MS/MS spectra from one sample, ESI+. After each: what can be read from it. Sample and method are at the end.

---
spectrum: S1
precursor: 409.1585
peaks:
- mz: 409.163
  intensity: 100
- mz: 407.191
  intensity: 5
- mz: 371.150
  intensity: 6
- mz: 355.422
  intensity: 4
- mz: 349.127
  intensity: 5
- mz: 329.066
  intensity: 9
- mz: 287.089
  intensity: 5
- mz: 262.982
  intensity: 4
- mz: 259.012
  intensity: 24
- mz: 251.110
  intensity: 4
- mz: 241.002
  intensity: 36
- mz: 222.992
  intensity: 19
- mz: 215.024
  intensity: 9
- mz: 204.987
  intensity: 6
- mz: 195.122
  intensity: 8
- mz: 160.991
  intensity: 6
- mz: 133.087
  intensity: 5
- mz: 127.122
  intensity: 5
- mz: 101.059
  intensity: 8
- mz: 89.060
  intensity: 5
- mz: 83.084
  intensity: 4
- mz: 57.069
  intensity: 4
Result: Best ion formula, uncertain: C22H26NaO6+. This ion alone may not settle the call. It comes off at 471 s.

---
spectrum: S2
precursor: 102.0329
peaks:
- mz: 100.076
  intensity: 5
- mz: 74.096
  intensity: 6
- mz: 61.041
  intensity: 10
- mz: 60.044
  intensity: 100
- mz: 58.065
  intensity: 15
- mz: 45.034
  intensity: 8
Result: By mass alone: 45.034 C2H5O+. It comes off at 293 s.

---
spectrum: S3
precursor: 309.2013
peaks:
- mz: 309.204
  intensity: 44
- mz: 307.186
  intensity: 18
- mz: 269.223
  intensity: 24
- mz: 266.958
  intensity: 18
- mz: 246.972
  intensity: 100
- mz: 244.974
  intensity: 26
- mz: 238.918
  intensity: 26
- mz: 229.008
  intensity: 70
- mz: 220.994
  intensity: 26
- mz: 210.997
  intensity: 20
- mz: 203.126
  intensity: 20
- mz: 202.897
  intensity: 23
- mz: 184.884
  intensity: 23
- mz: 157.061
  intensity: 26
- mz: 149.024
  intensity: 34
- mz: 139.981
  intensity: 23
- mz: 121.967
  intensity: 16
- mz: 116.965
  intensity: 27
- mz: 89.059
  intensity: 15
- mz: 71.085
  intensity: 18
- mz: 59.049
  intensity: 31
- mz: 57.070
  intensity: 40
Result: By mass alone: 89.059 C4H9O2+, 71.085 C5H11+, 59.049 C3H7O+, 57.070 C4H9+. Often a marker: 89.059 (polyethylene glycol unit); isomers are possible. It comes off at 445 s.

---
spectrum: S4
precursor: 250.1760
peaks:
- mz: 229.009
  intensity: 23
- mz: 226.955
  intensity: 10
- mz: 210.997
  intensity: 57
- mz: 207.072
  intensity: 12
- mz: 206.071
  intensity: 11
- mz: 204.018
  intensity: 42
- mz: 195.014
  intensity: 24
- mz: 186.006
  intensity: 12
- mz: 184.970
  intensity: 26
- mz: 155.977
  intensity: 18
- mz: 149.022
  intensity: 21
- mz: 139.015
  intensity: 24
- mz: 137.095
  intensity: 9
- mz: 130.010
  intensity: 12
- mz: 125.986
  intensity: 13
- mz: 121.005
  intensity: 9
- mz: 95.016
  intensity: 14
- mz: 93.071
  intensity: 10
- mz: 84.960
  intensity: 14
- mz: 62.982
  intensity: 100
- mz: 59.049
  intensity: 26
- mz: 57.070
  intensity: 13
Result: Best ion formula, uncertain: C13H25NNaO2+. This ion alone may not settle the call. Some main peaks are unassigned, so the spectrum may be mixed. It comes off at 439 s.

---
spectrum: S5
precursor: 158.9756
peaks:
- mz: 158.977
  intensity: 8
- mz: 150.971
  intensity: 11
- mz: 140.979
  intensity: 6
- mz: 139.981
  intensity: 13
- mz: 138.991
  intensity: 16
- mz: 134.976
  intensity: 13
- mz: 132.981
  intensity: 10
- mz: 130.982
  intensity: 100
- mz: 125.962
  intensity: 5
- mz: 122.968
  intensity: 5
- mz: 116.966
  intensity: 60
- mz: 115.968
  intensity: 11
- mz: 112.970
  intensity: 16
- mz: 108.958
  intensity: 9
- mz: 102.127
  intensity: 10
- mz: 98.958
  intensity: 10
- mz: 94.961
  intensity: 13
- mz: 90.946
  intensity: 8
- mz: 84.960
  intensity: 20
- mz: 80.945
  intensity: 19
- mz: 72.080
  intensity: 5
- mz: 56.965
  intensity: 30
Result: Likely inorganic or metal-containing ion. Confidence 0.80. It comes off at 251 s.

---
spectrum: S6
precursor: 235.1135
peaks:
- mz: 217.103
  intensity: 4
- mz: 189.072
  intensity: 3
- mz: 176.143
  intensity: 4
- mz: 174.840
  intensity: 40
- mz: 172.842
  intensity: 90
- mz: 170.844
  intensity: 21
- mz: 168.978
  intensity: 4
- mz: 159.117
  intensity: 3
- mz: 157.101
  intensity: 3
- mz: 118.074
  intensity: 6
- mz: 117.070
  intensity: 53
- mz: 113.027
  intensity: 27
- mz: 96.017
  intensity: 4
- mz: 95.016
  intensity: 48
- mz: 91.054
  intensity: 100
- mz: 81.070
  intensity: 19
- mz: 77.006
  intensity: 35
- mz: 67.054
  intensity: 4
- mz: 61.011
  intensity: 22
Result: By mass alone: 117.070 C9H9+, 91.054 C7H7+, 81.070 C6H9+. Often a marker: 91.054 (benzyl or tropylium); isomers are possible. It comes off at 407 s.

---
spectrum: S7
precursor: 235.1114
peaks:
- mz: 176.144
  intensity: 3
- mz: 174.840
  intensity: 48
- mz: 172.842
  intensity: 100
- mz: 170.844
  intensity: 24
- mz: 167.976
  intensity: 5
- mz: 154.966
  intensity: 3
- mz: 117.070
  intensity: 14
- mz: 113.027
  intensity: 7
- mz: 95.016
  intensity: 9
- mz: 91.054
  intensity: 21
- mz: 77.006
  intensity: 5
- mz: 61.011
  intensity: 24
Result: By mass alone: 117.070 C9H9+, 91.054 C7H7+. Often a marker: 91.054 (benzyl or tropylium); isomers are possible. It comes off at 380 s.

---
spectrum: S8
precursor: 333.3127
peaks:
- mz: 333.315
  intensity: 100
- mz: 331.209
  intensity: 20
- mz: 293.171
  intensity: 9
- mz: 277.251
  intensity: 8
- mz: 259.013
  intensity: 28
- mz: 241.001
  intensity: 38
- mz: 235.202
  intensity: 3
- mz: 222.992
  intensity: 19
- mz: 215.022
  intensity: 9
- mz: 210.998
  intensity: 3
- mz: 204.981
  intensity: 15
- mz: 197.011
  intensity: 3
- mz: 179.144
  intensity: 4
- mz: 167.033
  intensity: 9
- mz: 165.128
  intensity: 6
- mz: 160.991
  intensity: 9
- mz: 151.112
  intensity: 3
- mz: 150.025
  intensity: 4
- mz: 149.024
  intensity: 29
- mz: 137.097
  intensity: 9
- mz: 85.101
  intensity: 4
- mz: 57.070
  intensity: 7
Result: Neutral losses: C4H8 to 277.251. By mass alone: 85.101 C6H13+, 57.070 C4H9+. It comes off at 487 s.

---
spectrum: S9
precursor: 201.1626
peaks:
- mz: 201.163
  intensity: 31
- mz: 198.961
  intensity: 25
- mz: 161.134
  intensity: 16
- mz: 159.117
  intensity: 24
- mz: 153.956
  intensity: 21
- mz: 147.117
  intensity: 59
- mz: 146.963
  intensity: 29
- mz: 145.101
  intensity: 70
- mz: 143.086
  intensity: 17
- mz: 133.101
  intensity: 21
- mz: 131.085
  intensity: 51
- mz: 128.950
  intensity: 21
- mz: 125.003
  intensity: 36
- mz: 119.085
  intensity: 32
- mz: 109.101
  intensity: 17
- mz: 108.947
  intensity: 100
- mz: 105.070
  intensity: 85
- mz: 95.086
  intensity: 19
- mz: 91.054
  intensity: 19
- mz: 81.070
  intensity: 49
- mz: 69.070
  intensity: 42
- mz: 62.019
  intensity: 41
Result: Ion formula C15H21+; adduct and structure open. Confidence 0.99. It comes off at 520 s.
Fragment ions: m/z 69.070 C5H9+; m/z 81.070 C6H9+; m/z 91.054 C7H7+; m/z 95.086 C7H11+; m/z 105.070 C8H9+ (loss of C7H12); m/z 109.101 C8H13+ (loss of C7H8); m/z 119.085 C9H11+ (loss of C6H10); m/z 131.085 C10H11+ (loss of C5H10); m/z 133.101 C10H13+ (loss of C5H8); m/z 143.086 C11H11+ (loss of C4H10); m/z 145.101 C11H13+ (loss of C4H8); m/z 147.117 C11H15+ (loss of C4H6); m/z 159.117 C12H15+ (loss of C3H6); m/z 201.163 precursor

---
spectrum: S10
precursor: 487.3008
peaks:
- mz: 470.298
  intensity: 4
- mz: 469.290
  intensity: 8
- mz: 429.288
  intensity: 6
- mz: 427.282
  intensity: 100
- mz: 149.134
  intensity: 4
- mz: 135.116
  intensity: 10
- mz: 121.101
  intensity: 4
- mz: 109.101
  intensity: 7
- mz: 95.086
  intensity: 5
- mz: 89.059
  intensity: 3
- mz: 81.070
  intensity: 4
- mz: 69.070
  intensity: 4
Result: C27H44NaO6+; most likely C27H44O6 as [M+Na]+. No structure assigned. Confidence 0.85. It comes off at 568 s.
Fragment ions: m/z 69.070 C5H9+; m/z 95.086 C7H11+; m/z 109.101 C8H13+; m/z 121.101 C9H13+; m/z 135.116 C10H15+; m/z 427.282 C25H40NaO4+ (loss of C2H4O2); m/z 469.290 C27H42NaO5+ (loss of H2O)

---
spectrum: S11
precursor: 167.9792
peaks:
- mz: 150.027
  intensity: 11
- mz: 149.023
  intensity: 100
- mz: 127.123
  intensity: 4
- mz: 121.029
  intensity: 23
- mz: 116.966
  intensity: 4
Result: Likely inorganic or metal-containing ion. Confidence 0.80. It comes off at 330 s.

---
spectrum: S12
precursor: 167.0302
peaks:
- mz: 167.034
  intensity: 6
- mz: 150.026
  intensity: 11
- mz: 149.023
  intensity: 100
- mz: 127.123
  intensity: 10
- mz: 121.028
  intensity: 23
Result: C8H7O4+; most likely C8H6O4 as [M+H]+. No structure assigned. Confidence 0.84. It comes off at 507 s.
Structure candidates for C8H6O4 [M+H]+, most likely first: Terephthalic acid, O=C(O)c1ccc(C(=O)O)cc1 10%; 3-(2-formylfuran-3-yl)prop-2-enoic acid, O=Cc1occc1C=CC(=O)O 5%; none of these 85%
Fragment ions: m/z 121.028 C7H5O2+ (loss of CH2O2); m/z 149.023 C8H5O3+ (loss of H2O); m/z 167.034 precursor

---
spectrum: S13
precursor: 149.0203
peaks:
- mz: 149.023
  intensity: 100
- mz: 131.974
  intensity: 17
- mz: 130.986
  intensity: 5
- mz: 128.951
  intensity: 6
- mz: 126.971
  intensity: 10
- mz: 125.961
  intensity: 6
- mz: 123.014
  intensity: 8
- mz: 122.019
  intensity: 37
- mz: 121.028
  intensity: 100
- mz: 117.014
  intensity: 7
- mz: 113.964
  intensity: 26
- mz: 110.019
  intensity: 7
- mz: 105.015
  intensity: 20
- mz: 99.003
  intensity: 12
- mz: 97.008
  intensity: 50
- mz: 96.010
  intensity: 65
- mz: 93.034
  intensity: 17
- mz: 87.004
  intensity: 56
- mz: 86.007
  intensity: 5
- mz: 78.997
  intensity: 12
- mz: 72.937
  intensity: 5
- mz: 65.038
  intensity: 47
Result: Ion formula C8H5O3+; adduct and structure open. It comes off at 247 s.

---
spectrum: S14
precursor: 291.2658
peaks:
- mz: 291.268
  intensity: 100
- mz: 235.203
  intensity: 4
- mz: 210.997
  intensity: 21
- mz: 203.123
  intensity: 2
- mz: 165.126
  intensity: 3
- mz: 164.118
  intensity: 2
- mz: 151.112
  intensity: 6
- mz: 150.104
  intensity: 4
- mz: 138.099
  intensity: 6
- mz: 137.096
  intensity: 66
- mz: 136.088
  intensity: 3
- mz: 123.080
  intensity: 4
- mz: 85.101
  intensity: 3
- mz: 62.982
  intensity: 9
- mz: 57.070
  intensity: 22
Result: Best ion formula, uncertain: C20H35O+. This scan alone may not settle the call. Confidence 0.77. It comes off at 451 s.
Fragment ions: m/z 57.070 C4H9+; m/z 85.101 C6H13+; m/z 123.080 C8H11O+; m/z 137.096 C9H13O+; m/z 151.112 C10H15O+; m/z 291.268 precursor

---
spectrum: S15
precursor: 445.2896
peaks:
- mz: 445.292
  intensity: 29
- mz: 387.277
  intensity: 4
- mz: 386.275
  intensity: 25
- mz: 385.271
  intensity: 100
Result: Best ion formula, uncertain: C25H42NaO5+. This scan alone may not settle the call. Confidence 0.84. It comes off at 547 s.
Fragment ions: m/z 385.271 C23H38NaO3+ (loss of C2H4O2); m/z 445.292 precursor

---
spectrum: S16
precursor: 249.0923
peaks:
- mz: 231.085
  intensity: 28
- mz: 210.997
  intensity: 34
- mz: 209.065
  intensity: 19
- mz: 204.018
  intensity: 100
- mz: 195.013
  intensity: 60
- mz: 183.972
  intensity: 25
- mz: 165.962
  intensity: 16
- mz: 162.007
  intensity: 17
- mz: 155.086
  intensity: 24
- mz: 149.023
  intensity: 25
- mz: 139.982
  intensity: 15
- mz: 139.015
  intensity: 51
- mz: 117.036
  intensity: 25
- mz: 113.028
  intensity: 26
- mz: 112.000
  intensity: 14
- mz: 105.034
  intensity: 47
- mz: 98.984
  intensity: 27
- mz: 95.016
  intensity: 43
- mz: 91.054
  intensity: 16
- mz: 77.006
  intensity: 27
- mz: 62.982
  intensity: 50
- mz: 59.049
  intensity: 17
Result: Neutral losses: H2O to 231.085. By mass alone: 155.086 C12H11+, 91.054 C7H7+, 59.049 C3H7O+. Often a marker: 91.054 (benzyl or tropylium); isomers are possible. It comes off at 371 s.

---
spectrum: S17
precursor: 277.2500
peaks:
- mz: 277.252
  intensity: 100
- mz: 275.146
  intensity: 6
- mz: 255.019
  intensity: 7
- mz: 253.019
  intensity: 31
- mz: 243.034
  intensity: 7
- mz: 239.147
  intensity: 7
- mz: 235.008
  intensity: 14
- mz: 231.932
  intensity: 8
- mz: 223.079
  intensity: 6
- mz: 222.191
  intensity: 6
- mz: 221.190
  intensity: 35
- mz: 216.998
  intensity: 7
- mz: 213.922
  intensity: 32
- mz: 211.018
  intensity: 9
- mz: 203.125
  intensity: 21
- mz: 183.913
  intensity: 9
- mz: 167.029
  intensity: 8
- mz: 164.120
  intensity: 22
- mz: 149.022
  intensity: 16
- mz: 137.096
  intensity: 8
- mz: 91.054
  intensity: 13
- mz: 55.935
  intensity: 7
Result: Neutral losses: C4H8 to 221.190. It comes off at 426 s.

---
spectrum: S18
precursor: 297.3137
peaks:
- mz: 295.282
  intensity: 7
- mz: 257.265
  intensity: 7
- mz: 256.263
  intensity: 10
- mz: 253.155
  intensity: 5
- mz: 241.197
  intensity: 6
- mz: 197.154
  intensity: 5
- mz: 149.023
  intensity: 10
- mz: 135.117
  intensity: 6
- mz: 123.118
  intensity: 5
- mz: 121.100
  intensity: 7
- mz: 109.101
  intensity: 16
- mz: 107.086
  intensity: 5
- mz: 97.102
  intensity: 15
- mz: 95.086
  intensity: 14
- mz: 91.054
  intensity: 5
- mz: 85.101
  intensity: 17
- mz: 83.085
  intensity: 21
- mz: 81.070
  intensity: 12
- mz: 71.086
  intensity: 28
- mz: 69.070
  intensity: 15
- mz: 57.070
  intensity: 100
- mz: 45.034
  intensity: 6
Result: C20H41O+; most likely C20H40O as [M+H]+. No structure assigned. Confidence 0.85. It comes off at 635 s.
Structure candidates for C20H40O [M+H]+, most likely first: phytol, CC(=CCO)CCCC(C)CCCC(C)CCCC(C)C 26%; 1-ethenoxyoctadecane, C=COCCCCCCCCCCCCCCCCCC 8%; icos-1-en-1-ol, CCCCCCCCCCCCCCCCCCC=CO 3%; none of these 63%
Fragment ions: m/z 45.034 C2H5O+; m/z 57.070 C4H9+; m/z 69.070 C5H9+; m/z 71.086 C5H11+; m/z 81.070 C6H9+; m/z 83.085 C6H11+; m/z 85.101 C6H13+; m/z 95.086 C7H11+; m/z 97.102 C7H13+; m/z 109.101 C8H13+

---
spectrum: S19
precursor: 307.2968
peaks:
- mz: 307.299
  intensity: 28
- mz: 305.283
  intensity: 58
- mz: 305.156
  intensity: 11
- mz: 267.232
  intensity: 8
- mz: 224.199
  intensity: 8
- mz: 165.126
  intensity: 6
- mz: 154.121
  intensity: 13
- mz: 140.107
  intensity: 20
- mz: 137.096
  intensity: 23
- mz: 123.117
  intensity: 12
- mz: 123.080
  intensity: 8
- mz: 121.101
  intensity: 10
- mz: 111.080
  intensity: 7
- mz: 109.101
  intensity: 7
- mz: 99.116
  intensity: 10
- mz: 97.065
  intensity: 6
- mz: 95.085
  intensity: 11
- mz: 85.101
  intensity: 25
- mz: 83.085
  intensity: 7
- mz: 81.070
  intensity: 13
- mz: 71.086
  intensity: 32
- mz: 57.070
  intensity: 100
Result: C21H39O+; most likely C21H38O as [M+H]+. No structure assigned. Confidence 0.77. It comes off at 620 s.
Fragment ions: m/z 57.070 C4H9+; m/z 71.086 C5H11+; m/z 81.070 C6H9+; m/z 83.085 C6H11+; m/z 85.101 C6H13+; m/z 95.085 C7H11+; m/z 97.065 C6H9O+; m/z 99.116 C7H15+; m/z 109.101 C8H13+; m/z 111.080 C7H11O+; m/z 121.101 C9H13+; m/z 123.080 C8H11O+; m/z 123.117 C9H15+; m/z 137.096 C9H13O+; m/z 307.299 precursor

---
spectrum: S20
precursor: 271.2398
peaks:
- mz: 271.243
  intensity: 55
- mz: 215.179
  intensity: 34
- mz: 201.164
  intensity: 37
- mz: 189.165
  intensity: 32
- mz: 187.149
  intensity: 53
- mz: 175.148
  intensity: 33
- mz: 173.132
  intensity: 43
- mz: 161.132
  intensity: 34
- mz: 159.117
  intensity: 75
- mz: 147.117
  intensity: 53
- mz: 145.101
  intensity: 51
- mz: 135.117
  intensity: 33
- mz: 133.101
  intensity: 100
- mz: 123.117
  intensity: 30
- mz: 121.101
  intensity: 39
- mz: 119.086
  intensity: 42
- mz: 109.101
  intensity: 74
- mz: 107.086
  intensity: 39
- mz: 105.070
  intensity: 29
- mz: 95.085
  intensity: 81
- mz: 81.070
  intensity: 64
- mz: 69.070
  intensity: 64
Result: Ion formula C20H31+; adduct and structure open. This scan alone may not settle the call. Confidence 0.97. It comes off at 497 s.
Fragment ions: m/z 69.070 C5H9+; m/z 81.070 C6H9+; m/z 95.085 C7H11+; m/z 105.070 C8H9+; m/z 107.086 C8H11+; m/z 109.101 C8H13+; m/z 119.086 C9H11+; m/z 121.101 C9H13+; m/z 123.117 C9H15+; m/z 133.101 C10H13+; m/z 135.117 C10H15+; m/z 145.101 C11H13+; m/z 147.117 C11H15+; m/z 159.117 C12H15+; m/z 161.132 C12H17+; m/z 173.132 C13H17+ (loss of C7H14); m/z 175.148 C13H19+ (loss of C7H12); m/z 187.149 C14H19+ (loss of C6H12); m/z 189.165 C14H21+ (loss of C6H10); m/z 201.164 C15H21+ (loss of C5H10); m/z 215.179 C16H23+ (loss of C4H8); m/z 271.243 precursor

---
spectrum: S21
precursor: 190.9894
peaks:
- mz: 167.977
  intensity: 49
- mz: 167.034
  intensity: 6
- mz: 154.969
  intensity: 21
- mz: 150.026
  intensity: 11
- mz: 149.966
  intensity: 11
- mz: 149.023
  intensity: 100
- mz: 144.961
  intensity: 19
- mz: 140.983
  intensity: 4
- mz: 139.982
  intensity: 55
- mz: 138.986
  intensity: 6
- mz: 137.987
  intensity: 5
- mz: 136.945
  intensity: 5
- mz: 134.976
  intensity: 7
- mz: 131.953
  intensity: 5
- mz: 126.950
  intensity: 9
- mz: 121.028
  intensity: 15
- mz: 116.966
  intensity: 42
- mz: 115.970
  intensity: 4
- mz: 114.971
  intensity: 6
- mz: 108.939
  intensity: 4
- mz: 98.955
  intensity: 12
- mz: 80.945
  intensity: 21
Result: Likely inorganic or metal-containing ion. Confidence 0.80. It comes off at 298 s.

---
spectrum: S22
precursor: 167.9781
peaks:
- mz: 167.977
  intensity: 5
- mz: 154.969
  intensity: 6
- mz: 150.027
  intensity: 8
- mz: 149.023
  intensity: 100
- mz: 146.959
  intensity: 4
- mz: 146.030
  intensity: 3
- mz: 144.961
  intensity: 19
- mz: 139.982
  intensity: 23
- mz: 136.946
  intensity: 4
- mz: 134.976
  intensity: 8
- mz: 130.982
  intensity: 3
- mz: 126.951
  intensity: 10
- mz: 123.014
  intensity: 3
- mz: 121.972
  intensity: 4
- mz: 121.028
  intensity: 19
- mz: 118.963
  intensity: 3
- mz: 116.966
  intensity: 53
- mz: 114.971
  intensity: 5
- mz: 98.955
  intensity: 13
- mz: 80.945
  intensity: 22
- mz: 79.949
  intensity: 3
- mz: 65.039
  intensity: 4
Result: Likely inorganic or metal-containing ion. Confidence 0.80. It comes off at 242 s.

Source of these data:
Organism or sample type: Taonia atomaria
Acquired on: LCMS-qTOF
Preparation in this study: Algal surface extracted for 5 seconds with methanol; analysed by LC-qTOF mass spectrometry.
Extract: methanol, 5 s surface rinse
Material: algal surface extract
Project: Taonia atomaria COHESION project surface extract
Tags: Seaweed, Surface, Brown algae, Surface metabolites
Accession: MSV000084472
